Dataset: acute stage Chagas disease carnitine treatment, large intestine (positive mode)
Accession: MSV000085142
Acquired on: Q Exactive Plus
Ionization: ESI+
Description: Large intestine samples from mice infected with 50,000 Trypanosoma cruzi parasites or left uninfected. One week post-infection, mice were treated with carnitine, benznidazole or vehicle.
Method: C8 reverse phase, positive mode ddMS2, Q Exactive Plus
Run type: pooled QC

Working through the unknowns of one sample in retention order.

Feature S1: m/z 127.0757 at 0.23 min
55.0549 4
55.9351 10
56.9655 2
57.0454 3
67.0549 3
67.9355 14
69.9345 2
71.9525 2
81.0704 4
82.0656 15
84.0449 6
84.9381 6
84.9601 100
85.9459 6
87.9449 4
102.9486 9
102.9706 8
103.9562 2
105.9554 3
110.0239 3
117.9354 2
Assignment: Ion formula probably C7H11O2+. This scan alone may not settle the call. Some main peaks are unassigned, so the spectrum may be mixed.

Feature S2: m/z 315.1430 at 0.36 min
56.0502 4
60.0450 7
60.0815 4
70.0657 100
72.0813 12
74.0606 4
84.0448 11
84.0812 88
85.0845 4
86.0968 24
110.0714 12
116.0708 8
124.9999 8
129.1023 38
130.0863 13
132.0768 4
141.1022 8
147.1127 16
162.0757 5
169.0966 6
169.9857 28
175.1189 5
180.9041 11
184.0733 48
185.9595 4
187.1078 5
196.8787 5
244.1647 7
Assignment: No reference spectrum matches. Formula: undetermined. Small ions: 147.1127 C6H15N2O2+, 116.0708 C5H10NO2+, 86.0968 C5H12N+, 84.0812 C5H10N+, 84.0448 C4H6NO+, 72.0813 C4H10N+, 70.0657 C4H8N+, 60.0450 C2H6NO+. Possible markers: 84.0812 (lysine or pipecolate immonium), 70.0657 (proline immonium).

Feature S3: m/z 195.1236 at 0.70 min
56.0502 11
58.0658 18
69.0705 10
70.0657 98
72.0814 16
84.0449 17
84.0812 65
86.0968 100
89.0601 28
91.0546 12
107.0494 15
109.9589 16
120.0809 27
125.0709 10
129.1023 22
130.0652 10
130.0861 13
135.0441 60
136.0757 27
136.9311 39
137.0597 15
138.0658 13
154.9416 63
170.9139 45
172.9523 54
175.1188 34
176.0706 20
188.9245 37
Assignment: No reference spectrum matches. Formula: undetermined. Neutral losses: HF to 175.1188. Small ions: 138.0658 C6H8N3O+, 120.0809 C8H10N+, 89.0601 C4H9O2+, 86.0968 C5H12N+, 84.0812 C5H10N+, 84.0449 C4H6NO+, 72.0814 C4H10N+, 70.0657 C4H8N+, 58.0658 C3H8N+, 56.0502 C3H6N+. Possible markers: 120.0809 (phenylalanine immonium), 89.0601 (polyethylene glycol unit), 86.0968 (leucine or isoleucine immonium).

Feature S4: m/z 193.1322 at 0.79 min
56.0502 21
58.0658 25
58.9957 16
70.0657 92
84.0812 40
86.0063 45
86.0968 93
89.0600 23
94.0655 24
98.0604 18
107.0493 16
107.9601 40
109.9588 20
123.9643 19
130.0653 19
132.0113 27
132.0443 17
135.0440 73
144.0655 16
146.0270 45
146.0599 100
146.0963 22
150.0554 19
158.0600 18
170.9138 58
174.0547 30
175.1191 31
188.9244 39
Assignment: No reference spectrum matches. Formula: undetermined. Small ions: 146.0963 C10H12N+, 94.0655 C6H8N+, 86.0968 C5H12N+, 84.0812 C5H10N+, 70.0657 C4H8N+, 58.0658 C3H8N+, 56.0502 C3H6N+. Possible markers: 86.0968 (leucine or isoleucine immonium), 84.0812 (lysine or pipecolate immonium), 70.0657 (proline immonium).

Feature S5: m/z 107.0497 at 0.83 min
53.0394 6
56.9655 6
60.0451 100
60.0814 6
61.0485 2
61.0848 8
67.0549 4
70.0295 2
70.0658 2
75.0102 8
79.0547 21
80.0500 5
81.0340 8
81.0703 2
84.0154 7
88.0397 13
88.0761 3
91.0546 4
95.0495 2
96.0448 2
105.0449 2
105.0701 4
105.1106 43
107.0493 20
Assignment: Ion formula probably C7H7O+. May be an in-source fragment. Some main peaks are unassigned, so the spectrum may be mixed.

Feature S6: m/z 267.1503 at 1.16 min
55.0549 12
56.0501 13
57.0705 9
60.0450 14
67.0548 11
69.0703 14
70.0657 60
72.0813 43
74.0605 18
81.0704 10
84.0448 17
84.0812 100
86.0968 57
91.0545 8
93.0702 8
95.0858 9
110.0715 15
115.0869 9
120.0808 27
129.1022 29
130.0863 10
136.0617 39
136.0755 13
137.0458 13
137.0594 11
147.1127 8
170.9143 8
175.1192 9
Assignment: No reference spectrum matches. Candidate ion formulas, none certain: C17H19N2O+ 0.12. Small ions: 147.1127 C6H15N2O2+, 120.0808 C8H10N+, 115.0869 C5H11N2O+, 95.0858 C7H11+, 93.0702 C7H9+, 91.0545 C7H7+, 86.0968 C5H12N+, 84.0812 C5H10N+, 84.0448 C4H6NO+, 81.0704 C6H9+, 74.0605 C3H8NO+, 72.0813 C4H10N+, 70.0657 C4H8N+, 69.0703 C5H9+, 67.0548 C5H7+, 60.0450 C2H6NO+, 57.0705 C4H9+, 56.0501 C3H6N+, 55.0549 C4H7+. Possible markers: 120.0808 (phenylalanine immonium), 86.0968 (leucine or isoleucine immonium), 84.0812 (lysine or pipecolate immonium).

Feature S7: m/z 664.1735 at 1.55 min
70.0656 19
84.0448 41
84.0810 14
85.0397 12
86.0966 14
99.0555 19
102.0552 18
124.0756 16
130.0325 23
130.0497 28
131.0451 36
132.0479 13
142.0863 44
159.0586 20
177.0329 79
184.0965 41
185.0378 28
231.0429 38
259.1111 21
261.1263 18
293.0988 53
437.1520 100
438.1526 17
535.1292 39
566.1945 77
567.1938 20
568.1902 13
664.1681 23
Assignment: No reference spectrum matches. Formula: undetermined. Small ions: 130.0497 C5H8NO3+, 102.0552 C4H8NO2+, 99.0555 C4H7N2O+, 86.0966 C5H12N+, 85.0397 C3H5N2O+, 84.0810 C5H10N+, 84.0448 C4H6NO+, 70.0656 C4H8N+. Possible markers: 84.0448 (glutamate or glutamine fragment), 70.0656 (proline immonium).

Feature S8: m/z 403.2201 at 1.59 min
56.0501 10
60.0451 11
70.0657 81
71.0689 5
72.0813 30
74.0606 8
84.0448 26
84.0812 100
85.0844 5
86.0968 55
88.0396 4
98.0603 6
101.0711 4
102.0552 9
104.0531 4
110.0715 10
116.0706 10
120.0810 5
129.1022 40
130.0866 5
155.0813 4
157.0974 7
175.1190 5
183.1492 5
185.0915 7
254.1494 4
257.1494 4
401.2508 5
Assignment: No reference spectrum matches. Formula: undetermined. Small ions: 120.0810 C8H10N+, 116.0706 C5H10NO2+, 102.0552 C4H8NO2+, 86.0968 C5H12N+, 84.0812 C5H10N+, 84.0448 C4H6NO+, 74.0606 C3H8NO+, 72.0813 C4H10N+, 70.0657 C4H8N+, 60.0451 C2H6NO+, 56.0501 C3H6N+. Possible markers: 86.0968 (leucine or isoleucine immonium), 84.0812 (lysine or pipecolate immonium), 84.0448 (glutamate or glutamine fragment).

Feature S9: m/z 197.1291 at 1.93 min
55.0549 15 C4H7+
56.9655 15
57.0706 18 C4H9+
67.0548 18 C5H7+
69.0704 25 C5H9+
70.0657 84 C4H8N+
72.0813 16 C4H10N+
74.0969 15 C4H12N+
81.0704 18 C6H9+
84.0812 91 C5H10N+
86.0605 18 C4H8NO+
86.0969 32 C5H12N+
91.0544 13 C7H7+
93.0702 18 C7H9+
95.0859 19 C7H11+
110.0715 16
116.9664 21
120.0808 94 C8H10N+
129.1022 20 C6H13N2O+
130.0861 14 C6H12NO2+
134.0964 77 C9H12N+
136.9310 67
137.0598 14 C8H9O2+
140.0465 18
154.9416 100
172.9524 90
190.9636 14
197.1289 49 precursor
Assignment: Ion formula probably C10H17N2O2+. May be an in-source fragment. Estimated probability 0.84.

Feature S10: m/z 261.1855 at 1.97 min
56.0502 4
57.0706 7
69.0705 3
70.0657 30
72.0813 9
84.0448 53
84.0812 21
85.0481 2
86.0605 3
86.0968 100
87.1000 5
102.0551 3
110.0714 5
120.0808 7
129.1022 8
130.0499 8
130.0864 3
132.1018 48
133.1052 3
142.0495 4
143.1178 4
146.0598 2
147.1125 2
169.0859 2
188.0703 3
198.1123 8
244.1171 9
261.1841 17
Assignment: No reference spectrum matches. Formula: undetermined. Small ions: 86.0968 C5H12N+, 84.0812 C5H10N+, 72.0813 C4H10N+, 70.0657 C4H8N+, 57.0706 C4H9+. Possible markers: 86.0968 (leucine or isoleucine immonium), 84.0812 (lysine or pipecolate immonium), 70.0657 (proline immonium).

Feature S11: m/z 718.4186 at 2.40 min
55.0550 4
56.0502 9 C3H6N+
60.0451 3
69.0705 4
70.0657 100 C4H8N+
71.0691 4
72.0814 27 C4H10N+
74.0606 4 C3H8NO+
84.0449 18 C4H6NO+
84.0813 31 C5H10N+
86.0969 58 C5H12N+
87.1001 3
101.0713 4
102.0553 7 C4H8NO2+
104.0531 8
110.0715 14 C5H8N3+
116.0707 5 C5H10NO2+
120.0809 23 C8H10N+
127.0867 3
129.1023 18 C6H13N2O+
136.0757 6 C8H10NO+
155.0814 4
157.0970 5 C7H13N2O2+
167.0814 8 C8H11N2O2+
185.0920 8 C8H13N2O3+
201.1233 4
280.1651 3
472.2769 5 C21H38N5O7+
Assignment: Ion formula probably C35H56N7O9+. This scan alone may not settle the call. Estimated probability 0.71.

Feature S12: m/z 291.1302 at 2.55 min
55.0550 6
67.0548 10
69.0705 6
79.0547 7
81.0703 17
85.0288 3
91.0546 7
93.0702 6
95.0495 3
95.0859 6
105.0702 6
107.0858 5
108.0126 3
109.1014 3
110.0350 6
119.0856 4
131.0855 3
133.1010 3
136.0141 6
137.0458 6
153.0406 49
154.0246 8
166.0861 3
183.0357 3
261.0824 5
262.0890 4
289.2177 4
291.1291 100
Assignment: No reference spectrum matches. Formula: undetermined. Small ions: 133.1010 C10H13+, 131.0855 C10H11+, 119.0856 C9H11+, 110.0350 C4H4N3O+, 109.1014 C8H13+, 107.0858 C8H11+, 105.0702 C8H9+, 95.0859 C7H11+, 95.0495 C6H7O+, 93.0702 C7H9+, 91.0546 C7H7+, 85.0288 C4H5O2+, 81.0703 C6H9+, 79.0547 C6H7+, 69.0705 C5H9+, 67.0548 C5H7+, 55.0550 C4H7+.

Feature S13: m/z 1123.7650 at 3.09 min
86.0968 46 C5H12N+
98.9844 5 H4O4P+
104.1072 85 C5H14NO+
105.1105 4
124.9998 29 C2H6O4P+
184.0732 100 C5H15NO4P+
185.0768 5
506.3592 3
524.3707 36
525.3740 9
550.3867 3
582.3911 3
600.4017 37
601.4050 10
1123.7649 6 precursor
Assignment: A weak lead: LPC 21:2, C29H56NO7P, [2M+H]+. Another ion of the same compound would help confirm this. Estimated probability 0.68.

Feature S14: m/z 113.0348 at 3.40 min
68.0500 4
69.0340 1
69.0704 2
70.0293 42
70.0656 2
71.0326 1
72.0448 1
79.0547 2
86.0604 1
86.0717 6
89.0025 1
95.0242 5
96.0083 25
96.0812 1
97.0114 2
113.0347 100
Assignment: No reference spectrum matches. Candidate ion formulas, none certain: C4H5N2O2+ 0.96. Top candidate: [M+H]+ of C4H4N2O2. Assuming C4H5N2O2+: fragment formulas: 96.0083 C4H2NO2+, 95.0242 C4H3N2O+, 70.0293 C3H4NO+. Neutral losses: NH3 to 96.0083, H2O to 95.0242, HNCO to 70.0293.

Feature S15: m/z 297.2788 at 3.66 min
55.0549 65 C4H7+
57.0706 63 C4H9+
67.0548 44 C5H7+
69.0705 100 C5H9+
71.0861 39 C5H11+
79.0547 25 C6H7+
81.0703 70 C6H9+
83.0860 75 C6H11+
85.1016 20 C6H13+
93.0702 40 C7H9+
95.0859 62 C7H11+
97.0651 27 C6H9O+
97.1015 57 C7H13+
107.0857 37 C8H11+
109.1014 34 C8H13+
111.0806 18 C7H11O+
111.1170 23 C8H15+
121.1013 44 C9H13+
123.1167 14 C9H15+
125.0959 15 C8H13O+
135.1167 47 C10H15+
139.1118 14 C9H15O+
149.1323 29 C11H17+
163.1479 18 C12H19+
247.2414 75 C18H31+
248.2446 16
265.2520 61 C18H33O+
297.2781 14 precursor
Assignment: A weak lead: FA 18:1 methyl ester, C19H36O2, [M+H]+. Estimated probability 0.65.
